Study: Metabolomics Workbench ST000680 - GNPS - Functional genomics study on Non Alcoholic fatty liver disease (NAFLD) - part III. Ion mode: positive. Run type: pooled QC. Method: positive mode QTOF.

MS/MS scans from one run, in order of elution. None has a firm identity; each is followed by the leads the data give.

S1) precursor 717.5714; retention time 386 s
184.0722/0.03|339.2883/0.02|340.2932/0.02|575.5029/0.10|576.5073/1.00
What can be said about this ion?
Candidate ion formulas, none certain: C44H77O7+ 0.10. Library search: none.

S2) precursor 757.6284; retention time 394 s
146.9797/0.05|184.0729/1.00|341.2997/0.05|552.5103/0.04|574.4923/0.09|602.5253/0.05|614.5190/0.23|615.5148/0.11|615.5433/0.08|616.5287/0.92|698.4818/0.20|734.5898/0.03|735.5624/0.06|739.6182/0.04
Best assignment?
A weak lead: SM 38:2;O2, C43H85N2O6P, [M+H]+. (p = 0.52).
Peak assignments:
  m/z 184.0729 C5H15NO4P+
  m/z 602.5253 C35H73NO4P+ (C8H13NO2 lost)
  m/z 615.5148 C36H72O5P+ (C7H14N2O lost)

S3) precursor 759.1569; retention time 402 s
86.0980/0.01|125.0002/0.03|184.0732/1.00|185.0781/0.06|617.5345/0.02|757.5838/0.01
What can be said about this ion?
Candidate ion formulas, none certain: C36H32NaO17+ 0.10. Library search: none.

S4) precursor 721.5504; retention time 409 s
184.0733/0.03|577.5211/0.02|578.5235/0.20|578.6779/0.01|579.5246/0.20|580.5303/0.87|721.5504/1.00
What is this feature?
Neutral losses: C2H8NO4P to 580.5303. Candidate ion formulas, none certain: C38H78N2O8P+ 0.26. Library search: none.

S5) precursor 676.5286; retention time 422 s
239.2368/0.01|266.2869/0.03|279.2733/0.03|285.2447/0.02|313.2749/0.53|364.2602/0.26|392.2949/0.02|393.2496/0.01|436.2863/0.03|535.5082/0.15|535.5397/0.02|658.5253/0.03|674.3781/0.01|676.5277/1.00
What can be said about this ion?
A weak lead: PE O-32:1, C37H74NO7P, [M+H]+. (p = 0.62).
Peak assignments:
  m/z 313.2749 C19H37O3+
  m/z 364.2602 C18H39NO4P+
  m/z 392.2949 C20H43NO4P+
  m/z 535.5082 C35H67O3+ (C2H8NO4P lost)
  m/z 676.5277 C37H75NO7P+ (precursor)

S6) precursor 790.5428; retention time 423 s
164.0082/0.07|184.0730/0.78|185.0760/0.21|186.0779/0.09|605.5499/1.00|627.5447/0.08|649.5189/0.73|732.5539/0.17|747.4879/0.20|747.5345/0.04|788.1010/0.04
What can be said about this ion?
Best ion formula, uncertain: C45H77NO8P+. This scan alone may not settle the call. (p = 0.76).
Peak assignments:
  m/z 184.0730 C5H15NO4P+
  m/z 605.5499 C39H73O4+ (C6H4NO4P lost)
  m/z 649.5189 C43H69O4+ (C2H8NO4P lost)
  m/z 747.4879 C42H70NO8P+•
  m/z 747.5345 C44H76O7P+ (HNCO lost)

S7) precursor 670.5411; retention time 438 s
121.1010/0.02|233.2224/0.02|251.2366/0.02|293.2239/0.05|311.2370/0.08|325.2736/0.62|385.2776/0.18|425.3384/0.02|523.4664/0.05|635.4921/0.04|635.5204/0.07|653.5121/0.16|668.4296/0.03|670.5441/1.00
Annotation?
Best ion formula, uncertain: C42H72NO5+.
Peak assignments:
  m/z 311.2370 C22H31O+
  m/z 325.2736 C20H37O3+
  m/z 653.5121 C42H69O5+ (NH3 lost)
  m/z 670.5441 C42H72NO5+ (precursor)

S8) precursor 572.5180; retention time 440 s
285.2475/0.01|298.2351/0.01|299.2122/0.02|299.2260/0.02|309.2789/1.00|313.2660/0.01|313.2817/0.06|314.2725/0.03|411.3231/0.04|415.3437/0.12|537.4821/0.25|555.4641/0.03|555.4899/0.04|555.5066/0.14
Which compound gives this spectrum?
Neutral losses: H2O + NH3 to 537.4821. Candidate ion formulas, none certain: C36H66N3O2+ 0.35. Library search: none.

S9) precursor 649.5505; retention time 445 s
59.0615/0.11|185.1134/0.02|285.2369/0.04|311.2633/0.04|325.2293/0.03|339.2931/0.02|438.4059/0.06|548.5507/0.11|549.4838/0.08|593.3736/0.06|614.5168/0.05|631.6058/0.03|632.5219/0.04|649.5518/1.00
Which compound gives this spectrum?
Neutral losses: NH3 to 632.5219. Fragments with one fitting formula: 59.0615 C2H7N2+. No formula scored well. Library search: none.

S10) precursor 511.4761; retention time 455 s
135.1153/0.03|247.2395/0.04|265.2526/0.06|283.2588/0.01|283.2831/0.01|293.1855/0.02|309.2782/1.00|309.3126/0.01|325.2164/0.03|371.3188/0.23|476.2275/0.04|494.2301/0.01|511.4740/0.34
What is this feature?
Candidate ion formulas, none certain: C32H63O4+ 0.12. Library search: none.

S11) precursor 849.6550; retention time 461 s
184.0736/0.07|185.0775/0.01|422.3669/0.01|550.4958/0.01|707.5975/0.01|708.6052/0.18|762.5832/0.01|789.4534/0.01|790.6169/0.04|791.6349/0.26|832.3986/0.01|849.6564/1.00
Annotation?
A weak lead: PC O-42:6, C50H90NO7P, [M+H]+. The selected precursor is its M+1 isotope peak. (p = 0.68)

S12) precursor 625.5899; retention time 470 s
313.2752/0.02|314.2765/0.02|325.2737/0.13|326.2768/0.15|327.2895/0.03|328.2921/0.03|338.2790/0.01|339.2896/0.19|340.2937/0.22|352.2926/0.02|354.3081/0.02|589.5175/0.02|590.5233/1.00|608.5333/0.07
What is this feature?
Candidate ion formulas, none certain: C38H77N2O4+ 0.11. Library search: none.

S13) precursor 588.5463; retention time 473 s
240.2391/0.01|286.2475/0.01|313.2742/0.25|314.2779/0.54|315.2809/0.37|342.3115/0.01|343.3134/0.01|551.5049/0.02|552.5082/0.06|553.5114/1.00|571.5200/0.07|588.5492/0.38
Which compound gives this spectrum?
Best ion formula, uncertain: C35H72NO5+. The selected precursor is its M+2 isotope peak.

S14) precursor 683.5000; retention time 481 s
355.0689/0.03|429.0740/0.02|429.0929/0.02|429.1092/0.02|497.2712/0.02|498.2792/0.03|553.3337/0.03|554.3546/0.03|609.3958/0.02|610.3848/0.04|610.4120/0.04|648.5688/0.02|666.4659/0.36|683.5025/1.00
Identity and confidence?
Best ion formula, uncertain: C41H72KO5+. Another ion of the same compound would help confirm this.

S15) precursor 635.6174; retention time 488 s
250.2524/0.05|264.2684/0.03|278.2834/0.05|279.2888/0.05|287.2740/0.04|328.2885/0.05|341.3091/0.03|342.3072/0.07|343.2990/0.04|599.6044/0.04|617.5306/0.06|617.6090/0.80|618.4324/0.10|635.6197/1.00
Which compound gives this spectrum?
A weak lead: Cer 41:2;O2, C41H79NO3, [M+H]+. The selected precursor is its M+1 isotope peak. (p = 0.86)
